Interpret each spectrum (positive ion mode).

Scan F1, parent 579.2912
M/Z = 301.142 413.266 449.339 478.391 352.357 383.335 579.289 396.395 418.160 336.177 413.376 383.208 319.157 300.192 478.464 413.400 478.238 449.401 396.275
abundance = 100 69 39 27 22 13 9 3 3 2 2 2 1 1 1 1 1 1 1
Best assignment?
Likely formula C16H22O4 ([2M+Na]+, ion C32H44NaO8+). This ion alone may not settle the call. Confidence 0.78. Eluted at 5.3 min.
Annotated peaks: 301.142 C16H22NaO4+; 413.266 C24H38NaO4+; 579.289 C32H44NaO8+ (precursor)

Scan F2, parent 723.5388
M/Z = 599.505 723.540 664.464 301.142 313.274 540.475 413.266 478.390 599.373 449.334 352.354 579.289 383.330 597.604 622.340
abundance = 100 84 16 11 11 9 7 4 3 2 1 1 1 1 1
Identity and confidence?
Likely the lipid SM 34:2;O2 (C39H77N2O6P, [M+Na]+). Confidence 0.78. Eluted at 5.3 min.

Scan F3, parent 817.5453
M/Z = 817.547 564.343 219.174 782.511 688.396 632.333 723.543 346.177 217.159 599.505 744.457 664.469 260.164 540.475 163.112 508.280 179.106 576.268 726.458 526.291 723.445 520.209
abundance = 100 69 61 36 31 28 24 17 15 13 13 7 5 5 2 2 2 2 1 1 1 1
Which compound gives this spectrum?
Likely formula C48H69N3O7 ([M+NH4]+, ion C48H73N4O7+). Confidence 0.73. Eluted at 5.3 min.
Possible structures for C48H69N3O7 [M+NH4]+ (probability): CC(C)(C)c1cc(Cn2c(=O)n(Cc3cc(C(C)(C)C)c(O)c(C(C)(C)C)c3)c(=O)n(C(O)c3cc(C(C)(C)C)c(O)c(C(C)(C)C)c3)c2=O)cc(C(C)(C)C)c1O (in silico) 0.12; CC(C)(C)c1cc(Cn2c(=O)n(Cc3cc(C(C)(C)C)c(O)c(C(C)(C)C)c3)c(=O)n(Cc3cc(C(C)(C)C)c(O)c(C(C)(C)CO)c3)c2=O)cc(C(C)(C)C)c1O (in silico) 0.04; none of these 0.84
Annotated peaks: 217.159 C15H21O+; 219.174 C15H23O+; 260.164 C16H22NO2+; 346.177 C18H24N3O4+; 540.475 C31H62N3O4+; 564.343 C33H46N3O5+; 632.333 C36H46N3O7+; 664.469 C40H62N3O5+; 688.396 C40H54N3O7+; 744.457 C44H62N3O7+; 782.511 C48H68N3O6+; 817.547 C48H73N4O7+ (precursor)

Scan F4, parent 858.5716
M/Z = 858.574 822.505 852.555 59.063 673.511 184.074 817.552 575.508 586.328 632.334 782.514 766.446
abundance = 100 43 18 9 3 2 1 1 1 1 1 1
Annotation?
Tentative composition C50H76N5O7+. This ion alone may not settle the call. Eluted at 5.3 min.

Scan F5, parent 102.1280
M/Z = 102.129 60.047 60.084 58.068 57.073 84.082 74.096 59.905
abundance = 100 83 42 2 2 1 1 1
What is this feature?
Tentative composition C6H16N+. Eluted at 5.3 min.

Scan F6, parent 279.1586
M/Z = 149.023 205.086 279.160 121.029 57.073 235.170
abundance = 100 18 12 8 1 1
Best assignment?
[M+H]+ of C16H22O4; a weak lead is Dibutyl phthalate, CCCCOC(=O)c1ccccc1C(=O)OCCCC or something close to it. Confidence 0.52. Eluted at 5.3 min.
Possible structures for C16H22O4 [M+H]+ (probability): Dibutyl phthalate, CCCCOC(=O)c1ccccc1C(=O)OCCCC 0.41; Octyl hydrogen phthalate, CCCCCCCCOC(=O)c1ccccc1C(=O)O 0.09; Butyl isobutyl phthalate, CCCCOC(=O)c1ccccc1C(=O)OCC(C)C 0.09; Diisobutyl phthalate, CC(C)COC(=O)c1ccccc1C(=O)OCC(C)C 0.06; none of these 0.35
Annotated peaks: 121.029 C7H5O2+; 149.023 C8H5O3+; 205.086 C12H13O3+; 279.160 C16H23O4+ (precursor)

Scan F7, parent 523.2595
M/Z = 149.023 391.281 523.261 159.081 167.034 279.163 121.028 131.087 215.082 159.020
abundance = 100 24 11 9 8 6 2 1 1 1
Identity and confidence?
Tentative composition C31H40O5P+. Eluted at 5.3 min.

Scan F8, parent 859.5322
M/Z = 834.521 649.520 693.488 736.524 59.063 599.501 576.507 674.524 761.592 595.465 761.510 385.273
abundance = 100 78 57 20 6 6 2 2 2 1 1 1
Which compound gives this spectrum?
Tentative composition C45H80O13P+. Confidence 0.68. Eluted at 5.3 min.
Annotated peaks: 599.501 C39H67O4+; 693.488 C40H70O7P+

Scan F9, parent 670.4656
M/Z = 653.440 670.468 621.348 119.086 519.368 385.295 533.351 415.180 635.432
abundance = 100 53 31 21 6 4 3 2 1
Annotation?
Likely formula C40H60O7 ([M+NH4]+, ion C40H64NO7+). A better scan would help confirm this. Confidence 0.71. Eluted at 5.3 min.
Possible structures for C40H60O7 [M+NH4]+ (probability): CCCCCCCCCCCCCCCCCC(=O)OCC(O)C1OC(c2ccc(C)cc2)OC2COC(c3ccc(C)cc3)OC21 0.27; none of these 0.73
Annotated peaks: 119.086 C9H11+; 519.368 C31H51O6+; 653.440 C40H61O7+; 670.468 C40H64NO7+ (precursor)

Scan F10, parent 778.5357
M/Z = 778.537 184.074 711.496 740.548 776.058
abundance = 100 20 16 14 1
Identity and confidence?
Likely formula C44H76NO8P ([M+H]+, ion C44H77NO8P+). Confidence 0.87. Eluted at 5.4 min.
Annotated peaks: 184.074 C5H15NO4P+; 711.496 C40H72O8P+; 778.537 C44H77NO8P+ (precursor)

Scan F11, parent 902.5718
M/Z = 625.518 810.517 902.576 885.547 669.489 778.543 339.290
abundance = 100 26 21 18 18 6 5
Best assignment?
Tentative composition C47H85NO13P+. Confidence 0.82. Eluted at 5.4 min.
Annotated peaks: 339.290 C21H39O3+; 669.489 C38H70O7P+; 810.517 C40H77NO13P+; 885.547 C47H82O13P+; 902.576 C47H85NO13P+ (precursor)

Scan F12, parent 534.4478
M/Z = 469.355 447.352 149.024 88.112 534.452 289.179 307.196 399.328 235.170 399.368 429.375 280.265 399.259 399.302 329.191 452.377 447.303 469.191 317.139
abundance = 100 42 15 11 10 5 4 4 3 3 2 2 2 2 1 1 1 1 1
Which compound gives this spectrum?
Tentative composition C33H60NO4+. A better scan would help confirm this. Some main peaks are unassigned, so the spectrum may be mixed. Eluted at 5.4 min.

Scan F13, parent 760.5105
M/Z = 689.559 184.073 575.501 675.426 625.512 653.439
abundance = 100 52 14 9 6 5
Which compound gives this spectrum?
Tentative composition C40H75NO10P+. Some main peaks are unassigned, so the spectrum may be mixed. Eluted at 5.4 min.

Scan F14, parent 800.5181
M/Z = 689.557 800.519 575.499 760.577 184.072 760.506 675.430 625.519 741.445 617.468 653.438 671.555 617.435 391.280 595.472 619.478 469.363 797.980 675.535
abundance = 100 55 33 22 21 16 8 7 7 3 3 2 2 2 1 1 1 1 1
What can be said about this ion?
Tentative composition C44H76NNaO8P+. This ion alone may not settle the call. Eluted at 5.4 min.

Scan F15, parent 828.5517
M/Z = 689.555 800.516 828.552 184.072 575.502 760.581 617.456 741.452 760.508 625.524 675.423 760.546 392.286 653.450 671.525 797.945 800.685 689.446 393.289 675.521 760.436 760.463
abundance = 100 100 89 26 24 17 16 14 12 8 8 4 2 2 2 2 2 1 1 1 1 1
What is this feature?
A weak lead: PC 40:9, C48H78NO8P, [M+H]+. Confidence 0.58. Eluted at 5.4 min.
Annotated peaks: 184.072 C9H12O4+•; 575.502 C37H67O4+; 689.555 C42H76NO4P+•; 741.452 C43H66O8P+; 760.508 C47H71NO5P+; 828.552 C48H79NO8P+ (precursor)

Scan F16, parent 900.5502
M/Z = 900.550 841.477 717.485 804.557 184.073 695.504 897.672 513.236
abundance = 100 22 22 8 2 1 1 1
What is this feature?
Likely the lipid PC 44:12 (C52H80NO8P, [M+Na]+). A better scan would help confirm this. Confidence 0.77. Eluted at 5.5 min.
Annotated peaks: 841.477 C49H71NaO8P+; 900.550 C52H80NNaO8P+ (precursor)

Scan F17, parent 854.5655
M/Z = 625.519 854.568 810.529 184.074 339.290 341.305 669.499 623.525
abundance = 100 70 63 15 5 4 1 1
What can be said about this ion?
Tentative composition C50H81NO8P+. A better scan would help confirm this. Confidence 0.72. Eluted at 5.5 min.
Annotated peaks: 184.074 C5H15NO4P+; 339.290 C21H39O3+; 854.568 C50H81NO8P+ (precursor)

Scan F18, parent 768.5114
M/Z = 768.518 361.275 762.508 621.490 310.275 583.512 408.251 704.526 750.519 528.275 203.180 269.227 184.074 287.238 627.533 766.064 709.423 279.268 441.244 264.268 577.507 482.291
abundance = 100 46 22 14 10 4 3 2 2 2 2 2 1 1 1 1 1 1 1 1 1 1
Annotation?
A weak lead: PS O-36:5, C42H74NO9P, [M+H]+. Confidence 0.52. Eluted at 5.6 min.
Annotated peaks: 310.275 C19H36NO2+; 361.275 C23H37O3+; 408.251 C19H39NO6P+; 528.275 C26H43NO8P+; 583.512 C39H67O3+; 621.490 C41H65O4+; 768.518 C42H75NO9P+ (precursor)

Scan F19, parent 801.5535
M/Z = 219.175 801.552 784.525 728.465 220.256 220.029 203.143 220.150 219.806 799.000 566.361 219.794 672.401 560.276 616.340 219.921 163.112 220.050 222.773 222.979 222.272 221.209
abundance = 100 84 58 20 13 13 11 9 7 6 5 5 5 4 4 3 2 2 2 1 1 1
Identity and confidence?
[M+NH4]+ of C48H69N3O6; best candidate, uncertain: Irganox 3114, CC(C)(C)c1cc(Cn2c(=O)n(Cc3cc(C(C)(C)C)c(O)c(C(C)(C)C)c3)c(=O)n(Cc3cc(C(C)(C)C)c(O)c(C(C)(C)C)c3)c2=O)cc(C(C)(C)C)c1O. Confidence 0.66. Eluted at 5.6 min.
Possible structures for C48H69N3O6 [M+NH4]+ (probability): Irganox 3114, CC(C)(C)c1cc(Cn2c(=O)n(Cc3cc(C(C)(C)C)c(O)c(C(C)(C)C)c3)c(=O)n(Cc3cc(C(C)(C)C)c(O)c(C(C)(C)C)c3)c2=O)cc(C(C)(C)C)c1O 0.66; none of these 0.34
Annotated peaks: 203.143 C14H19O+; 219.175 C15H23O+; 560.276 C32H38N3O6+; 672.401 C40H54N3O6+; 728.465 C44H62N3O6+; 784.525 C48H70N3O6+; 801.552 C48H73N4O6+ (precursor)

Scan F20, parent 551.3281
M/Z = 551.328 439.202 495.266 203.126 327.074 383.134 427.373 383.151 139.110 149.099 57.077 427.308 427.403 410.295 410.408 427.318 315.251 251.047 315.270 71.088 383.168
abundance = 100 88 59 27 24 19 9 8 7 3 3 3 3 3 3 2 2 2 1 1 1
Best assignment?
Likely formula C34H47O4P ([M+H]+, ion C34H48O4P+). A better scan would help confirm this. Confidence 0.84. Eluted at 5.6 min.
Possible structures for C34H47O4P [M+H]+ (probability): bis(2,4-ditert-butylphenyl) phenyl phosphate, CC(C)(C)c1ccc(OP(=O)(Oc2ccccc2)Oc2ccc(C(C)(C)C)cc2C(C)(C)C)c(C(C)(C)C)c1 0.44; none of these 0.56
Annotated peaks: 439.202 C26H32O4P+; 495.266 C30H40O4P+; 551.328 C34H48O4P+ (precursor)

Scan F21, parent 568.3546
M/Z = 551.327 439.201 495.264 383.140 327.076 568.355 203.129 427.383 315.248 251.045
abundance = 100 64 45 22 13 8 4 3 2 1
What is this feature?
Likely formula C34H47O4P ([M+NH4]+, ion C34H51NO4P+). Confidence 0.90. Eluted at 5.6 min.
Possible structures for C34H47O4P [M+NH4]+ (probability): bis(2,4-ditert-butylphenyl) phenyl phosphate, CC(C)(C)c1ccc(OP(=O)(Oc2ccccc2)Oc2ccc(C(C)(C)C)cc2C(C)(C)C)c(C(C)(C)C)c1 0.22; CC(C)(C)c1ccc(OP(=O)(Oc2ccc(C(C)(C)C)cc2)Oc2ccc(C(C)(C)C)cc2C(C)(C)C)cc1 (in silico) 0.12; none of these 0.66
Annotated peaks: 383.140 C22H24O4P+; 495.264 C30H40O4P+; 551.327 C34H48O4P+; 568.355 C34H51NO4P+ (precursor)

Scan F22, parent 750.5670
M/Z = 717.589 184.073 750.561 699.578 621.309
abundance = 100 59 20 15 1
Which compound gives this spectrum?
Tentative composition C40H81NO9P+. Some main peaks are unassigned, so the spectrum may be mixed. Eluted at 5.6 min.

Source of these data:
Sample origin: Mus musculus
Material: retinal tissue
Time: 1 year old
Genotype: Abca1/Abcg1 double knockout, cone specific
Project: Metabolomics Workbench ST000682 - GNPS - Retinal tissue knockout to study efflux of cholesterol (AGCA1/G1 double KO - TY and LysM cre) - part II
